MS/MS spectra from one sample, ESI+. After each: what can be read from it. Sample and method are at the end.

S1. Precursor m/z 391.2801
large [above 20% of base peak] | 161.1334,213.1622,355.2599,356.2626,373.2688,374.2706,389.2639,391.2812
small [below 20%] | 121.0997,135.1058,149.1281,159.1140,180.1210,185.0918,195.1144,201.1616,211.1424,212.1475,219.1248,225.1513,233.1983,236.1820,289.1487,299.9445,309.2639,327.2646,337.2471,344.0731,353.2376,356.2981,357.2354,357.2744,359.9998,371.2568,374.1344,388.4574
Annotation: Composition C24H39O4+; not identified further. Eluted at 4.8 min.

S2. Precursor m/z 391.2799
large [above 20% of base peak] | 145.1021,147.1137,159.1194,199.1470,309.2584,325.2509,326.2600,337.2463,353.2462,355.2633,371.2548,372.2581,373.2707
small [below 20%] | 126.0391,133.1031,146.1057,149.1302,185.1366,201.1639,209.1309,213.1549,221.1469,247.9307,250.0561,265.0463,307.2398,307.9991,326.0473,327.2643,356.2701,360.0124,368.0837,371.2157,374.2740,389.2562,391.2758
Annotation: Composition C24H39O4+; not identified further. Eluted at 5.0 min.

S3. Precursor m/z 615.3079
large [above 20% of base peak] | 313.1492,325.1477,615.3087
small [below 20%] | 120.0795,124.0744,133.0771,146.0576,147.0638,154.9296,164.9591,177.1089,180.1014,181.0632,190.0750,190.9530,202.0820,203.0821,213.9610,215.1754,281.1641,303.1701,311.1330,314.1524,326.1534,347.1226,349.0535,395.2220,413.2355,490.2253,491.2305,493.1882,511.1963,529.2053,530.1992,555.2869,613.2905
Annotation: Tentatively Urobilinogen, CCC1=C(C)C(Cc2[nH]c(Cc3[nH]c(CC4NC(=O)C(C)=C4CC)c(C)c3CCC(=O)O)c(CCC(=O)O)c2C)NC1=O (C33H44N4O6, [M+Na]+). (p = 0.52). Eluted at 4.7 min.
Possible structures for C33H44N4O6 [M+Na]+ (probability): Urobilinogen, CCC1=C(C)C(Cc2[nH]c(Cc3[nH]c(CC4NC(=O)C(C)=C4CC)c(C)c3CCC(=O)O)c(CCC(=O)O)c2C)NC1=O (0.52); CCC1=C(C)C(Cc2[nH]c(Cc3[nH]c(CC4NC(=O)C(CC)=C4C)c(C)c3CCC(=O)O)c(CCC(=O)O)c2C)NC1=O (0.16); not listed (0.32)

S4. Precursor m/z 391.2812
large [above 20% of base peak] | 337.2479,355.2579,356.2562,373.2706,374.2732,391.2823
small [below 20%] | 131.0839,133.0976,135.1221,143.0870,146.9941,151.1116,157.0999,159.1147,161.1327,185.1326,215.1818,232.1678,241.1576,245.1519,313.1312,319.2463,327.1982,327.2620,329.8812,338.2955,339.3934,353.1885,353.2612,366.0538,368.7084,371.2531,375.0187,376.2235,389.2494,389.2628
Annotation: Ion C24H39O4+, likely [M+H]+ of C24H38O4; structure open. Eluted at 4.8 min.

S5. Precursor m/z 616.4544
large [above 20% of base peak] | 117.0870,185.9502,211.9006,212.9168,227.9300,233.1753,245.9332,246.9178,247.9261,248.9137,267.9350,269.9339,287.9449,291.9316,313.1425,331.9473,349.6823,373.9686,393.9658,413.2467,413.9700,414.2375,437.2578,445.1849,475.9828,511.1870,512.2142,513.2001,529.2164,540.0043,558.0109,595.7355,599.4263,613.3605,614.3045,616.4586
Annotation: Tentative composition C30H66NO11+. A better scan would help confirm this. Some main peaks are unassigned, so the spectrum may be mixed. Eluted at 4.9 min.

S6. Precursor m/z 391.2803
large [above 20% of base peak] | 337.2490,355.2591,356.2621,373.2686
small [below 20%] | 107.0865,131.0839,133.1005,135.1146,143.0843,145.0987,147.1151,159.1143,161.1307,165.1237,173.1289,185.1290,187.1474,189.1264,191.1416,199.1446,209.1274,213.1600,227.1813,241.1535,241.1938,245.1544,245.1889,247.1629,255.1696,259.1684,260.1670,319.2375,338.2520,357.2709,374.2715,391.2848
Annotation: Composition C24H39O4+; not identified further. A better scan would help confirm this. (p = 0.98). Eluted at 4.9 min.
Possible structures (probability): 3a,7k-chenodeoxy-cholic-acid, CC(CCC(=O)O)C1CCC2C3C(=O)CC4CC(O)CCC4(C)C3CCC12C as [M+H]+ (0.12); 1alpha-Hydroxy-3-oxo-5beta-cholan-24-oic Acid, CC(CCC(=O)O)C1CCC2C3CCC4CC(=O)CC(O)C4(C)C3CCC12C as [M+H]+ (0.06); 3beta-Hydroxy-11-oxo-5beta-cholan-24-oic Acid, CC(CCC(=O)O)C1CCC2C3CCC4CC(O)CCC4(C)C3C(=O)CC12C as [M+H]+ (0.05); CC(CCC(=O)O)C1CCC2C3C(O)CC4CC(O)CCC4(C)C3C(O)CC12C as [M+H-H2O]+ (0.04); 6beta-Hydroxy-3-oxo-5beta-cholan-24-oic Acid, CC(CCC(=O)O)C1CCC2C3CC(O)C4CC(=O)CCC4(C)C3CCC12C as [M+H]+ (0.04); not listed (0.69)
Assigned peaks: 131.0839 C10H11+; 147.1151 C11H15+; 161.1307 C12H17+; 337.2490 C24H33O+ (loss of 3 H2O); 355.2591 C24H35O2+ (loss of 2 H2O); 391.2848 C24H39O4+ (precursor)

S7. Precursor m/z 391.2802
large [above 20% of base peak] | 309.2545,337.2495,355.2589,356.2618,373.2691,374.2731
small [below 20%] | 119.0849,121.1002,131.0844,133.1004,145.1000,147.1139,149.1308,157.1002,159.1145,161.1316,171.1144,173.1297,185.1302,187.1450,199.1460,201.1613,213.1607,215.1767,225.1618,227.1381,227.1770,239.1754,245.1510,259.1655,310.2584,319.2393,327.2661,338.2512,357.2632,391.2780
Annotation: Composition C24H39O4+; not identified further. A better scan would help confirm this. Eluted at 5.0 min.

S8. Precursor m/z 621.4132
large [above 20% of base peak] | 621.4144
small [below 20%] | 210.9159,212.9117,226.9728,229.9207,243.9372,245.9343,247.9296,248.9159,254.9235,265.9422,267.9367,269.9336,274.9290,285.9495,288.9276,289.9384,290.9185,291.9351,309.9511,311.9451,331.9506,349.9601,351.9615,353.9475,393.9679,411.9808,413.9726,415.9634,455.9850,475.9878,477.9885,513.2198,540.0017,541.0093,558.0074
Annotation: Composition C30H62NaO11+; not identified further. Another ion of the same compound would help confirm this. Eluted at 4.9 min.

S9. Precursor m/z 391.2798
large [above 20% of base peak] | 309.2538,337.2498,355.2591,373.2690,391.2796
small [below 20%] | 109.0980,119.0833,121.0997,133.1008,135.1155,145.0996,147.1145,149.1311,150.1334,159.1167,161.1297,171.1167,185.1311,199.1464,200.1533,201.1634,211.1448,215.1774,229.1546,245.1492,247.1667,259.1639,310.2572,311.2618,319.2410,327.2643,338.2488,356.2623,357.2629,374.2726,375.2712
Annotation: Composition C24H39O4+; not identified further. A better scan would help confirm this. Eluted at 5.0 min.

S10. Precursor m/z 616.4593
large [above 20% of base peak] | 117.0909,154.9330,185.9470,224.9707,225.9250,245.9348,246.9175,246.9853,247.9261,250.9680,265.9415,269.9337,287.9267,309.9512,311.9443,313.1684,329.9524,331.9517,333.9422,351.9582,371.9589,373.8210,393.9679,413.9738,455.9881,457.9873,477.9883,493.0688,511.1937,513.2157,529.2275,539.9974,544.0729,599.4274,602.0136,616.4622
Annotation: Composition C30H66NO11+; not identified further. A better scan would help confirm this. Some main peaks are unassigned, so the spectrum may be mixed. Eluted at 4.9 min.

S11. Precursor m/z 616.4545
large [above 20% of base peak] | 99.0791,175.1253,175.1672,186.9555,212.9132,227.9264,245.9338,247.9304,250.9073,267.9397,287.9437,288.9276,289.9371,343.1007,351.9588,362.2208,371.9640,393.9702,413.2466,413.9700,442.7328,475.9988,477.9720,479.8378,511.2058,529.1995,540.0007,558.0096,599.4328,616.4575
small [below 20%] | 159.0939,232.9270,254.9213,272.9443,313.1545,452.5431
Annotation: Tentative composition C30H66NO11+. A better scan would help confirm this. Some main peaks are unassigned, so the spectrum may be mixed. Eluted at 4.9 min.

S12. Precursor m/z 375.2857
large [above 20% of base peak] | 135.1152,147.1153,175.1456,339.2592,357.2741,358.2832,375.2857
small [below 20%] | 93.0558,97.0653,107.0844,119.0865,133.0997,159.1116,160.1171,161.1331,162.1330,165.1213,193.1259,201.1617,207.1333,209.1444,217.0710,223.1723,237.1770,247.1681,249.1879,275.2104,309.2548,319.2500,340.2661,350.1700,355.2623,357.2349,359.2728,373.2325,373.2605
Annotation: Composition C24H39O3+; not identified further. Eluted at 4.9 min.

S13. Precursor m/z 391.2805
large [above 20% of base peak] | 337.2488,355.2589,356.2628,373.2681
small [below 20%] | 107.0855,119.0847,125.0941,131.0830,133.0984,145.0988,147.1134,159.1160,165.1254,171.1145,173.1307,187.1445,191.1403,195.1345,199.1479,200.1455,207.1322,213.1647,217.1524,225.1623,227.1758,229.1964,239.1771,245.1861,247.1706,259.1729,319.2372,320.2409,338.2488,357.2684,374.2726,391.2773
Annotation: Composition C24H39O4+; not identified further. A better scan would help confirm this. Eluted at 4.9 min.

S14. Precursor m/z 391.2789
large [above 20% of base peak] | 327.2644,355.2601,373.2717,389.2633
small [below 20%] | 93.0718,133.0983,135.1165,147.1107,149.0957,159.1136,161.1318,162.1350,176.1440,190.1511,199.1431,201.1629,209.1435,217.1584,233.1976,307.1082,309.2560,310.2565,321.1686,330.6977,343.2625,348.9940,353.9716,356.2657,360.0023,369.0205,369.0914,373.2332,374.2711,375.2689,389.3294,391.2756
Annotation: Tentative composition C24H39O4+. (p = 0.84). Eluted at 4.8 min.
Assigned peaks: 93.0718 C7H9+; 135.1165 C10H15+; 149.0957 C10H13O+; 161.1318 C12H17+; 201.1629 C15H21+ (loss of C9H18O4); 217.1584 C15H21O+ (loss of C9H18O3); 309.2560 C23H33+ (loss of CH6O4); 327.2644 C23H35O+ (loss of CH2O2 + H2O); 343.2625 C23H35O2+ (loss of CH4O2); 355.2601 C24H35O2+ (loss of 2 H2O); 373.2717 C24H37O3+ (loss of H2O)

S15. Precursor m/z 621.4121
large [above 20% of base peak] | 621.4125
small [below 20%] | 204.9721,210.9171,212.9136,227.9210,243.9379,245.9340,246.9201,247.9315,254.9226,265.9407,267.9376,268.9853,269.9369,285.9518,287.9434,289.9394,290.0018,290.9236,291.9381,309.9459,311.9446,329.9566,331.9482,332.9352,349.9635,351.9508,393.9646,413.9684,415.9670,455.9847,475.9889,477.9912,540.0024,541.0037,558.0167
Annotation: Composition C30H62NaO11+; not identified further. Another ion of the same compound would help confirm this. Eluted at 4.9 min.

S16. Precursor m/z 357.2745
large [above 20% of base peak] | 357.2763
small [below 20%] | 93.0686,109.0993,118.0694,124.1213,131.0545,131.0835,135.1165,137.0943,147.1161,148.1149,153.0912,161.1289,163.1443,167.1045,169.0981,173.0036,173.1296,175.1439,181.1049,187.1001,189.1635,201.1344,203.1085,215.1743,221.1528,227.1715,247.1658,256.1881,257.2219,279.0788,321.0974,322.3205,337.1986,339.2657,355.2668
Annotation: Composition C24H37O2+; not identified further. A better scan would help confirm this. Eluted at 4.9 min.

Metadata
Organism: Homo sapiens
Instrument: impact
Run details: method: C18 reverse phase, ESI positive, Maxis Impact HD; extract: ethanol-water (9:1); time: day 6; material: feces; clinical group: healthy
Data set: Malawi Legume Study
